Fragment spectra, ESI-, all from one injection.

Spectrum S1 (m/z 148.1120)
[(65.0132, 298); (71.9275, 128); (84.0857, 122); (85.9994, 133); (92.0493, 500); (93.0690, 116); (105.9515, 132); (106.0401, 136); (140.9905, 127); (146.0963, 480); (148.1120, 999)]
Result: C10H14N-; most likely C10H15N as [M-H]-. No structure assigned. RT 2.6 min. Collision energy 35.

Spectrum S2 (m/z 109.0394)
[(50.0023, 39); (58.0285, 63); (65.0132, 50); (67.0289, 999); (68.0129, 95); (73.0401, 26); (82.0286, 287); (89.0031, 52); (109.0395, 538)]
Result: Neutral losses: HCN to 82.0286, C2H2O to 67.0289. Fragments with one fitting formula: 82.0286 C4H4NO-. Formula: undetermined. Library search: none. RT 2.5 min. Collision energy 35.

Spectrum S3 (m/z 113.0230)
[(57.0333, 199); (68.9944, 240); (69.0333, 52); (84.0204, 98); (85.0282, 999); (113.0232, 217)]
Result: C5H5O3-; most likely C5H6O3 as [M-H]-. No structure assigned. Confidence 0.89. RT 2.6 min. Collision energy 35.
Assigned peaks: 57.0333: C3H5O-; 69.0333: C4H5O-; 85.0282: C4H5O2-; 113.0232: C5H5O3- (precursor)
Ranked candidates for C5H6O3 [M-H]-: CC1=C(O)C(=O)CO1 0.33; 2-methyloxolane-3,4-dione, CC1OCC(=O)C1=O 0.06; 3-hydroxy-2H-pyran-5-one, O=C1C=C(O)COC1 0.04; none of these 0.57

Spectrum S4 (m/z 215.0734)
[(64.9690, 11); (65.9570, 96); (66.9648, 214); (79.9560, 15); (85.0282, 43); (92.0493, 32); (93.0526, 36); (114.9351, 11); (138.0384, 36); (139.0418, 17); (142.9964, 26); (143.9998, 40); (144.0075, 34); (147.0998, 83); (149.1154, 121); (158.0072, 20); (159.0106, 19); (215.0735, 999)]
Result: Fragments with one fitting formula: 85.0282 C4H5O2-. Formula: undetermined. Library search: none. RT 2.7 min. Collision energy 35.

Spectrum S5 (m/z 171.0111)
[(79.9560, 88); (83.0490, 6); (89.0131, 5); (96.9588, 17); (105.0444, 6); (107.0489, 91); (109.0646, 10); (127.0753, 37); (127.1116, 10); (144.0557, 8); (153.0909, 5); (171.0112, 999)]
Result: Fragments with one fitting formula: 107.0489 C7H7O-, 83.0490 C5H7O-. Formula: undetermined. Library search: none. RT 2.4 min. Collision energy 35.

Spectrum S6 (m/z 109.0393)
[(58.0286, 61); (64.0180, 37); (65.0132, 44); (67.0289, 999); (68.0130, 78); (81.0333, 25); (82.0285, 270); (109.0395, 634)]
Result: Neutral losses: HCN to 82.0285, C2H2O to 67.0289. Fragments with one fitting formula: 82.0285 C4H4NO-, 68.0130 C3H2NO-. Formula: undetermined. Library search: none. RT 2.2 min. Collision energy 35.

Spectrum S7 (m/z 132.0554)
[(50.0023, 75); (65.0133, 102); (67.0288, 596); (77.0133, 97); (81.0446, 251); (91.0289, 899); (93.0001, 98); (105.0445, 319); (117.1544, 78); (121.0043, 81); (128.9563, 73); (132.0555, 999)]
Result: Neutral losses: HCN to 105.0445. Fragments with one fitting formula: 105.0445 C6H5N2-, 91.0289 C5H3N2-. Formula: undetermined. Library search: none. RT 2.2 min. Collision energy 35.

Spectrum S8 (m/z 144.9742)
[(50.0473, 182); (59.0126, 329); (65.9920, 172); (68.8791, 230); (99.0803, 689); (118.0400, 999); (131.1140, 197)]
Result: Formula: undetermined. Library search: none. RT 2.3 min. Collision energy 35.

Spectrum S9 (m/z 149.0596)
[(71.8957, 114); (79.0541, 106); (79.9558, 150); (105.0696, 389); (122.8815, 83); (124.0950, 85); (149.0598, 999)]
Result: Neutral losses: CO2 to 105.0696. Fragments with one fitting formula: 105.0696 C8H9-, 79.0541 C6H7-. Formula: undetermined. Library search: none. RT 2.1 min. Collision energy 35.

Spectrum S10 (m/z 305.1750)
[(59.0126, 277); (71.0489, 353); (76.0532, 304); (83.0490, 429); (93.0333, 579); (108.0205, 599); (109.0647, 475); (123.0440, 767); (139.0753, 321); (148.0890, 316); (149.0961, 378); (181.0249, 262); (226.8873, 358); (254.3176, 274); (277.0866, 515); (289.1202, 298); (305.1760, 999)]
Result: Tentative composition C18H25O4-. Confidence 0.75. RT 1.9 min. Collision energy 35.
Assigned peaks: 59.0126: C2H3O2-; 71.0489: C4H7O-; 83.0490: C5H7O-; 93.0333: C6H5O-; 108.0205: C6H4O2-•; 109.0647: C7H9O-; 123.0440: C7H7O2-; 139.0753: C8H11O2-; 149.0961: C10H13O-; 305.1760: C18H25O4- (precursor)

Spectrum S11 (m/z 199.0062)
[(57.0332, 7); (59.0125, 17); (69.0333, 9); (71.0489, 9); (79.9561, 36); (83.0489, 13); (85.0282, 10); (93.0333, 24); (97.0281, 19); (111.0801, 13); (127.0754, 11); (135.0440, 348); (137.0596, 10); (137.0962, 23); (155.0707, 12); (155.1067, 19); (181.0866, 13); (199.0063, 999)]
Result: Tentatively 4-acetylbenzenesulfonic acid, CC(=O)c1ccc(S(=O)(=O)O)cc1 (C8H8O4S, [M-H]-). Confidence 0.61. RT 2.2 min. Collision energy 35.
Assigned peaks: 59.0125: C2H3O2-; 93.0333: C6H5O-; 97.0281: C5H5O2-; 135.0440: C8H7O2-; 199.0063: C8H7O4S- (precursor)
Ranked candidates for C8H8O4S [M-H]-: 4-acetylbenzenesulfonic acid, CC(=O)c1ccc(S(=O)(=O)O)cc1 0.61; none of these 0.39

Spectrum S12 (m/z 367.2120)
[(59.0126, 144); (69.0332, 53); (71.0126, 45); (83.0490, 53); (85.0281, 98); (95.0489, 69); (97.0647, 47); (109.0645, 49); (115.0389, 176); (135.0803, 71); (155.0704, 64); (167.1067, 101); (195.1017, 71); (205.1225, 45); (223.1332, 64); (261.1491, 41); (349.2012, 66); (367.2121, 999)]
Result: Fragments with one fitting formula: 135.0803 C9H11O-, 115.0389 C5H7O3-, 109.0645 C7H9O-, 97.0647 C6H9O-, 95.0489 C6H7O-, 85.0281 C4H5O2-, 83.0490 C5H7O-, 71.0126 C3H3O2-. Formula: undetermined. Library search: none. RT 2.3 min. Collision energy 35.

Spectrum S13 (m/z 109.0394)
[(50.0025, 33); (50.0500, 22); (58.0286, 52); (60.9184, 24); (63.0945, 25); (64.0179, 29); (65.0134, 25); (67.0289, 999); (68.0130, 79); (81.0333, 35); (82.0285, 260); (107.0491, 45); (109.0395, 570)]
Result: Neutral losses: HCN to 82.0285, C2H2O to 67.0289. Fragments with one fitting formula: 82.0285 C4H4NO-. Formula: undetermined. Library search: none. RT 2.3 min. Collision energy 35.

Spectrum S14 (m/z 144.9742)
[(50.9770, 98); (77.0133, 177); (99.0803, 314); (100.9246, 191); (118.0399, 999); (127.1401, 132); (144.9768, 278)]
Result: Formula: undetermined. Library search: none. RT 2.5 min. Collision energy 35.

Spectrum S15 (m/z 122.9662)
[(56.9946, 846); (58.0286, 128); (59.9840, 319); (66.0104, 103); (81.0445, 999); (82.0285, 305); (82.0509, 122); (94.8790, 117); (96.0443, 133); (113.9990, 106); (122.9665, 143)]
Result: Formula: undetermined. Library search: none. RT 2.5 min. Collision energy 35.

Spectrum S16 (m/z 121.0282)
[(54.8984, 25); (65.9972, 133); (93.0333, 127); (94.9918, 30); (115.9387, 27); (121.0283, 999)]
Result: Neutral losses: CO to 93.0333. Fragments with one fitting formula: 93.0333 C6H5O-. Formula: undetermined. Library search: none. RT 2.7 min. Collision energy 35.

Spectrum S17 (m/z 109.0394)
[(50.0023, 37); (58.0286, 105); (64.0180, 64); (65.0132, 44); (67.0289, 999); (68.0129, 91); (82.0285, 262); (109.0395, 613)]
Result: Neutral losses: HCN to 82.0285, C2H2O to 67.0289. Formula: undetermined. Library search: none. RT 1.9 min. Collision energy 35.

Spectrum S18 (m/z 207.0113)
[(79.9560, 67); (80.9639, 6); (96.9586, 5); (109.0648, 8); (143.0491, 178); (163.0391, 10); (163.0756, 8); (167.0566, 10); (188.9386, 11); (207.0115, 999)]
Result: Candidate ion formulas, none certain: C10H7O3S- 0.65. If right, neutral C10H8O3S, [M-H]-. Assuming C10H7O3S-: assigned ions: 163.0391 C9H7O3-, 143.0491 C10H7O-. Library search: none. RT 2.4 min. Collision energy 35.

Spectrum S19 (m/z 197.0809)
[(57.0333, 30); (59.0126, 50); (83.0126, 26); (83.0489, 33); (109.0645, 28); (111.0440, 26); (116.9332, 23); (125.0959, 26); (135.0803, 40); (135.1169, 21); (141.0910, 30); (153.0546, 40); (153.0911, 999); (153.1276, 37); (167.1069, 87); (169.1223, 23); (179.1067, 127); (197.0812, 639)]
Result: Tentative composition C10H13O4-. This ion alone may not settle the call. Confidence 0.51. RT 2.0 min. Collision energy 35.
Assigned peaks: 59.0126: C2H3O2-; 153.0546: C8H9O3-; 153.0911: C9H13O2-; 197.0812: C10H13O4- (precursor)

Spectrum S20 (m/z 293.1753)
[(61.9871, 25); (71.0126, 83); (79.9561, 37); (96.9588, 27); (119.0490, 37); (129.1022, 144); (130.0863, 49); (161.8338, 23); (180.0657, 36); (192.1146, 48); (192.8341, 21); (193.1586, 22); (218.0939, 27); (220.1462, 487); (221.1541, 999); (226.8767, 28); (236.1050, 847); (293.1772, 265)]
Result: Composition C17H25O4-; not identified further. A better scan would help confirm this. RT 2.5 min. Collision energy 35.

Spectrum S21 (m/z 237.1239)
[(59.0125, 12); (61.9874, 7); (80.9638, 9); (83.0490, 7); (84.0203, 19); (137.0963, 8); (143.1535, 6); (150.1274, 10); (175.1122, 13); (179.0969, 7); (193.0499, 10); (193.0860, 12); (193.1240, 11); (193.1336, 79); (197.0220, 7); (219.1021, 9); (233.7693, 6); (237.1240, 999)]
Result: Neutral losses: CO2 to 193.1336. Fragments with one fitting formula: 150.1274 C10H16N-, 83.0490 C5H7O-. Formula: undetermined. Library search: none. RT 1.9 min. Collision energy 35.

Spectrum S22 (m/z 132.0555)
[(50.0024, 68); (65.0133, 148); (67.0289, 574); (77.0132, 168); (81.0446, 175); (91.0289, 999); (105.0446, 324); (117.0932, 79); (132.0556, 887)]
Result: Neutral losses: HCN to 105.0446. Fragments with one fitting formula: 105.0446 C6H5N2-, 91.0289 C5H3N2-. Formula: undetermined. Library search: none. RT 2.7 min. Collision energy 35.

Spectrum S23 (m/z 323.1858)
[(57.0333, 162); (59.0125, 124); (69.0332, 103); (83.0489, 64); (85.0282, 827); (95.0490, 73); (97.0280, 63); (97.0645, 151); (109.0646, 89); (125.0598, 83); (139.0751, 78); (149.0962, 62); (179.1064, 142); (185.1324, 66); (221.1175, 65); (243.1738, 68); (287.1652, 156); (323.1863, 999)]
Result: Candidate ion formulas, none certain: C18H27O5- 0.83. If right, neutral C18H28O5, [M-H]-. Assuming C18H27O5-: fragment formulas: 185.1324 C14H17-, 179.1064 C11H15O2-, 149.0962 C10H13O-, 139.0751 C8H11O2-, 125.0598 C7H9O2-, 109.0646 C7H9O-, 97.0645 C6H9O-, 97.0280 C5H5O2-, 95.0490 C6H7O-, 85.0282 C4H5O2-, 83.0489 C5H7O-, 69.0332 C4H5O-, 59.0125 C2H3O2-, 57.0333 C3H5O-. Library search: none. RT 2.1 min. Collision energy 35.

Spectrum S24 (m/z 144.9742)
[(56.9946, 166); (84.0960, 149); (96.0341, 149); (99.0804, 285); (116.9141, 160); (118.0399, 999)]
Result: Formula: undetermined. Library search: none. RT 2.7 min. Collision energy 35.

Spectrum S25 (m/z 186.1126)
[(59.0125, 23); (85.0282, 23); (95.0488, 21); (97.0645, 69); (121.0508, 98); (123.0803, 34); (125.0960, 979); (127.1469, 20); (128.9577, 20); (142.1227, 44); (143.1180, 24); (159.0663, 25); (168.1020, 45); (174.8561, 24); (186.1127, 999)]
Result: [M-H]- of C9H17NO3; a weak lead is 9-amino-9-oxononanoic acid, NC(=O)CCCCCCCC(=O)O or something close to it. Confidence 0.51. RT 2.6 min. Collision energy 35.
Assigned peaks: 97.0645: C6H9O-; 125.0960: C8H13O-; 142.1227: C8H16NO-; 168.1020: C9H14NO2-; 186.1127: C9H16NO3- (precursor)
Ranked candidates for C9H17NO3 [M-H]-: 9-amino-9-oxononanoic acid, NC(=O)CCCCCCCC(=O)O 0.36; 8-amino-2-methyl-8-oxooctanoic acid, CC(CCCCCC(N)=O)C(=O)O 0.04; none of these 0.60

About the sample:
MS platform: Q Exactive
Preparation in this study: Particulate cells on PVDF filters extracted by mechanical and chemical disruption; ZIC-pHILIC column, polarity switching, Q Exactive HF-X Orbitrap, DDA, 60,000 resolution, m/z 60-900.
Sample metadata: material: marine particulate matter on filter; dose: 90 nM; setting: Puget Sound seawater, 8 m depth, summer; latitude and longitude as deposited: 48.15 N, 123.01 W; method: HILIC negative mode DDA; treatment: 13C7,15N-labelled homarine; time: 48 hours
Project: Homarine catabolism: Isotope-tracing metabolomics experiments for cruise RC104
